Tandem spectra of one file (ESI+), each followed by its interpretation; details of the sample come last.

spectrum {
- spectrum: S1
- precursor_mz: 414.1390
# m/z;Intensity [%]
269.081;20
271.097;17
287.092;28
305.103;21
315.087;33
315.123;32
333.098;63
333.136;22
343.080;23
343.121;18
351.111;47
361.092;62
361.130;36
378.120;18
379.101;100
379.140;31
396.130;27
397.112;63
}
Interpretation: Composition C18H24NO10+; not identified further. Estimated probability 0.96. RT 129 s.
Peaks: 269.081 = C16H13O4+ | 271.097 = C16H15O4+ | 287.092 = C16H15O5+ | 315.087 = C17H15O6+ (loss of CH9NO4) | 361.092 = C18H17O8+ (loss of 2 H2O + NH3) | 378.120 = C18H20NO8+ (loss of 2 H2O) | 396.130 = C18H22NO9+ (loss of H2O) | 397.112 = C18H21O10+ (loss of NH3)

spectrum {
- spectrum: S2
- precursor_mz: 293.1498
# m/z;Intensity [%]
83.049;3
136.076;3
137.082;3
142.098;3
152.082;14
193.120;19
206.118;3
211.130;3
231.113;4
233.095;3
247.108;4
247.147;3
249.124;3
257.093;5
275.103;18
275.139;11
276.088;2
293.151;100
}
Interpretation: Composition C15H21N2O4+; not identified further. A better scan would help confirm this. RT 131 s.

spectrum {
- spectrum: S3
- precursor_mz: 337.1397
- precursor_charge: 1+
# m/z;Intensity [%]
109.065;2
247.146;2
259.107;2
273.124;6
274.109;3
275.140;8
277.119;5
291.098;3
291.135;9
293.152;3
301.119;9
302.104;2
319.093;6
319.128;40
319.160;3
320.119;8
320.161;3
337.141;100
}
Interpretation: C16H21N2O6+; most likely C16H20N2O6 as [M+H]+. No structure assigned. Estimated probability 0.77. RT 131 s.
Peaks: 109.065 = C7H9O+ | 259.107 = C14H15N2O3+ (loss of C2H6O3) | 273.124 = C15H17N2O3+ (loss of CH2O2 + H2O) | 277.119 = C14H17N2O4+ (loss of C2H4O2) | 291.098 = C14H15N2O5+ (loss of C2H6O) | 291.135 = C15H19N2O4+ (loss of CH2O2) | 301.119 = C16H17N2O4+ (loss of 2 H2O) | 319.128 = C16H19N2O5+ (loss of H2O) | 337.141 = C16H21N2O6+ precursor

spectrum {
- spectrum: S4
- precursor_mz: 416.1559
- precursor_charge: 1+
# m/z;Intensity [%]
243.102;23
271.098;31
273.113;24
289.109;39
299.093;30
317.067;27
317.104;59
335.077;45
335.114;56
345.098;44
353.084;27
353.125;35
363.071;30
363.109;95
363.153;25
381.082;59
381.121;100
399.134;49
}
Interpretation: Composition C18H26NO10+; not identified further. RT 131 s.

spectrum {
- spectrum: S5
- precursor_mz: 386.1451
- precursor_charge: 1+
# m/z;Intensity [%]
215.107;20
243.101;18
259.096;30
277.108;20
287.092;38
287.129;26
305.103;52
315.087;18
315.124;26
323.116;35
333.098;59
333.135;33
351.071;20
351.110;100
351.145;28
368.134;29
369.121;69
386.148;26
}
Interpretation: Composition C17H24NO9+; not identified further. RT 132 s.

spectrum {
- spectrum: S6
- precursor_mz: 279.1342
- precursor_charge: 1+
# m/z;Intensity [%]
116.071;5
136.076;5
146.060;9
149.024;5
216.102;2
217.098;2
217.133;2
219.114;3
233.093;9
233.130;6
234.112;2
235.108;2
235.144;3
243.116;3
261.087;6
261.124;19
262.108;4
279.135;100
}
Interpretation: C14H19N2O4+; most likely C14H18N2O4 as [M+H]+. No structure assigned. Estimated probability 0.81. RT 133 s.
Peaks: 116.071 = C5H10NO2+ | 136.076 = C8H10NO+ | 146.060 = C9H8NO+ | 149.024 = C8H5O3+ | 216.102 = C13H14NO2+ (loss of CH5NO2) | 217.098 = C12H13N2O2+ (loss of C2H6O2) | 217.133 = C13H17N2O+ (loss of CH2O3) | 219.114 = C12H15N2O2+ (loss of C2H4O2) | 234.112 = C13H16NO3+ (loss of CH3NO) | 235.108 = C12H15N2O3+ (loss of C2H4O) | 235.144 = C13H19N2O2+ (loss of CO2) | 261.124 = C14H17N2O3+ (loss of H2O) | 262.108 = C14H16NO4+ (loss of NH3) | 279.135 = C14H19N2O4+ precursor

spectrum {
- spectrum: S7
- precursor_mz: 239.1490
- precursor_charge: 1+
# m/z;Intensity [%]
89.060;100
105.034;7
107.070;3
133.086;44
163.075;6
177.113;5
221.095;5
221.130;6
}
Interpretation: Likely pentaethylene glycol, OCCOCCOCCOCCOCCO (C10H22O6, [M+H]+). Class: Organooxygen compounds. Estimated probability 0.82. RT 133 s.
Candidates for C10H22O6 [M+H]+, with the chance of each: pentaethylene glycol, OCCOCCOCCOCCOCCO, p=0.82 | something else, p=0.18
Peaks: 89.060 = C4H9O2+ from *CCOCCO | 105.034 = C7H5O+ | 133.086 = C6H13O3+ from *CCOCCOCCO | 177.113 = C8H17O4+ from *CCOCCOCCOCCO

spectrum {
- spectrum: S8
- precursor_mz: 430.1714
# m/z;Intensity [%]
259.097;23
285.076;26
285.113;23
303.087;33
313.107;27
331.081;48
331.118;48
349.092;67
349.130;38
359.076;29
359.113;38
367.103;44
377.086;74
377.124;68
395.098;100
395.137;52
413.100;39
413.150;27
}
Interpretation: C19H28NO10+; most likely C19H24O10 as [M+NH4]+. No structure assigned. Estimated probability 0.95. RT 134 s.
Peaks: 285.076 = C16H13O5+ | 285.113 = C17H17O4+ | 303.087 = C16H15O6+ | 313.107 = C18H17O5+ | 331.081 = C17H15O7+ (loss of C2H13NO3) | 331.118 = C18H19O6+ (loss of CH9NO4) | 349.092 = C17H17O8+ (loss of C2H11NO2) | 349.130 = C18H21O7+ (loss of CH7NO3) | 359.113 = C19H19O7+ (loss of H9NO3) | 367.103 = C17H19O9+ (loss of C2H9NO) | 377.124 = C19H21O8+ (loss of 2 H2O + NH3)

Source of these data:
Source given for the study: environmental samples
Instrument: Q Exactive
Study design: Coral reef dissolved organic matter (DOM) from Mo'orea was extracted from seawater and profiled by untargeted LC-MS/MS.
Material: seawater DOM (PPL extract)
Method: Q Exactive LC-MS/MS, PPL extract
Setting: coral reef, Mo'orea
Dataset: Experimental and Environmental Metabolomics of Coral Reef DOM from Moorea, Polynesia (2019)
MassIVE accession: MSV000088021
